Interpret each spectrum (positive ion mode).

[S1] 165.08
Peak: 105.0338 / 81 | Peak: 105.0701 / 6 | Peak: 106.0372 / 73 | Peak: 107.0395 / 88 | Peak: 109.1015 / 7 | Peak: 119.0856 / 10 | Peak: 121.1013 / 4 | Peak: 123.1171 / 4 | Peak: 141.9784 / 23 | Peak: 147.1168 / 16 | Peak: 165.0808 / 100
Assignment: By mass alone: 119.0856 C9H11+, 105.0701 C8H9+. Formula: undetermined. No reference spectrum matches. It comes off at 333 s.

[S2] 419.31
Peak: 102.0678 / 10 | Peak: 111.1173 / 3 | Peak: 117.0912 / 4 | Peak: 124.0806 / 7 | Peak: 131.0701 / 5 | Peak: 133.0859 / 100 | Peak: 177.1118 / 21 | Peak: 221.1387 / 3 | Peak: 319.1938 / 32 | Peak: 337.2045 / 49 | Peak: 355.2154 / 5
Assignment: By mass alone: 133.0859 C6H13O3+, 131.0701 C6H11O3+. Often a marker: 133.0859 (polyethylene glycol unit); isomers are possible. Formula: undetermined. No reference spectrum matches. It comes off at 334 s.

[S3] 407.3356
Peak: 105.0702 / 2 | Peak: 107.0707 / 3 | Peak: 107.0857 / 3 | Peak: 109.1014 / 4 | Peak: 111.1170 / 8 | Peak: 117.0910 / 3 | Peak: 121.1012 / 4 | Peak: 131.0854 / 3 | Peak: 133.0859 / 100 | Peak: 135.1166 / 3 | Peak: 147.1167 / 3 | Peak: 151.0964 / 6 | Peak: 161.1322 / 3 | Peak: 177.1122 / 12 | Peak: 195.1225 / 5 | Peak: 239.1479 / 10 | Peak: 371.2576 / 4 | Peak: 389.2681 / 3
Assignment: By mass alone: 151.0964 C6H15O4+, 133.0859 C6H13O3+, 111.1170 C8H15+. Often a marker: 133.0859 (polyethylene glycol unit); isomers are possible. Formula: undetermined. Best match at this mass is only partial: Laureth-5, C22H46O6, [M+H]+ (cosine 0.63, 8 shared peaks). It comes off at 338 s.

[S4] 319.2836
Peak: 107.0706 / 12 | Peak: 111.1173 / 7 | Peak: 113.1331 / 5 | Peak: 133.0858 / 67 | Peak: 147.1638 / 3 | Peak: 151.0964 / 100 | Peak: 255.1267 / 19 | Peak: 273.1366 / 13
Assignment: By mass alone: 151.0964 C6H15O4+, 133.0858 C6H13O3+, 111.1173 C8H15+, 107.0706 C4H11O3+. Often a marker: 133.0858 (polyethylene glycol unit); isomers are possible. Formula: undetermined. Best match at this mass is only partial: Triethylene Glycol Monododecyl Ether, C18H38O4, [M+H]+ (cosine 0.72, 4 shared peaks). It comes off at 340 s.

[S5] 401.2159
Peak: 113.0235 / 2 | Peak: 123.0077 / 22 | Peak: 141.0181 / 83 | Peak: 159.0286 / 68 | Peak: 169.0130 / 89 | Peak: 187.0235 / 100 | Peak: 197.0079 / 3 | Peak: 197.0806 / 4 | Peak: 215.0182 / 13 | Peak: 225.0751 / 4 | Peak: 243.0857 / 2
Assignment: Formula: undetermined. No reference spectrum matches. It comes off at 341 s.

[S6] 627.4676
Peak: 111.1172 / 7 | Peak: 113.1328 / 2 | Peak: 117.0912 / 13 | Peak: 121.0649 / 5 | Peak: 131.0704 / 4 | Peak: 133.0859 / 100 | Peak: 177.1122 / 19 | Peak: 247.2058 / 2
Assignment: By mass alone: 133.0859 C6H13O3+, 121.0649 C8H9O+, 117.0912 C6H13O2+, 111.1172 C8H15+. Often a marker: 133.0859 (polyethylene glycol unit); isomers are possible. Formula: undetermined. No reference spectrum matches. It comes off at 343 s.

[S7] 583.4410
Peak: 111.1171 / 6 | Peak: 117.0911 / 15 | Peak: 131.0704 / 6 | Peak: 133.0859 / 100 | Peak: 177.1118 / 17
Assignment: By mass alone: 133.0859 C6H13O3+, 131.0704 C6H11O3+, 117.0911 C6H13O2+, 111.1171 C8H15+. Often a marker: 133.0859 (polyethylene glycol unit); isomers are possible. Formula: undetermined. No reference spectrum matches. It comes off at 345 s.

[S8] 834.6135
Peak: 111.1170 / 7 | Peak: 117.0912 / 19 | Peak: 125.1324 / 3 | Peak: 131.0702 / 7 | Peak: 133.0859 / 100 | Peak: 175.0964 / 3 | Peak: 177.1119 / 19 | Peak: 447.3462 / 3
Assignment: By mass alone: 133.0859 C6H13O3+, 131.0702 C6H11O3+, 117.0912 C6H13O2+, 111.1170 C8H15+. Often a marker: 133.0859 (polyethylene glycol unit); isomers are possible. Formula: undetermined. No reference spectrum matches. It comes off at 348 s.

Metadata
The study covers: Homo sapiens, Felis catus
Instrument: qExactive
Run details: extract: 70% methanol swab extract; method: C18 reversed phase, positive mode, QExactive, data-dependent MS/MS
Study: Fermentation Festival Samples GNPS
Accession: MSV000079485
